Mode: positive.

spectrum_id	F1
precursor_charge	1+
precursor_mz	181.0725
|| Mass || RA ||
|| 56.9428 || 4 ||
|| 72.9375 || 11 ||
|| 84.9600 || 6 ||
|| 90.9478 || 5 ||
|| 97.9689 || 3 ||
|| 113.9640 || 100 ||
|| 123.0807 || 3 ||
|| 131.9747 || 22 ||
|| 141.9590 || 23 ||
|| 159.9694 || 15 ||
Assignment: Best ion formula, uncertain: C7H9N4O2+. The call may need more than this one scan. Much of the strong signal is not assigned to this ion. RT 109 s.

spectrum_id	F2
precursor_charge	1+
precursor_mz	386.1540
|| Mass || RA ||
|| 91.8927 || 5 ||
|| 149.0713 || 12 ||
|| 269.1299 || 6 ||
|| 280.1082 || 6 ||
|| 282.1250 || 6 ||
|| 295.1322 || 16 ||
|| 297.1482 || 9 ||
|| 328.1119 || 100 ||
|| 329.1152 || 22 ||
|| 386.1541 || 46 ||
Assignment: Formula candidates: C20H24N3O3S+ (score 0.82, explains 56%). If right, neutral C20H23N3O3S, [M+H]+. Assuming C20H24N3O3S+: fragment formulas: 328.1119 C17H18N3O2S+, 282.1250 C16H16N3O2+, 280.1082 C16H14N3O2+, 269.1299 C16H17N2O2+, 149.0713 C8H9N2O+. RT 184 s.

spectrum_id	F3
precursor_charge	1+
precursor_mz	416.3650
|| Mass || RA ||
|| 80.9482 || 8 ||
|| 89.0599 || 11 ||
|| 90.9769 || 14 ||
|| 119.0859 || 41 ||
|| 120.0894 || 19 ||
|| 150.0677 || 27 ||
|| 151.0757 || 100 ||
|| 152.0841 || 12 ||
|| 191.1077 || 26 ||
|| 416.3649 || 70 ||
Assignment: Fragments with one fitting formula: 151.0757 C9H11O2+, 119.0859 C9H11+, 89.0599 C4H9O2+. RT 425 s.

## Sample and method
Species: Homo sapiens
Acquired on: Q Exactive
This injection: material: serum
Study: U19 T1000 Serum Untargeted Metabolomics
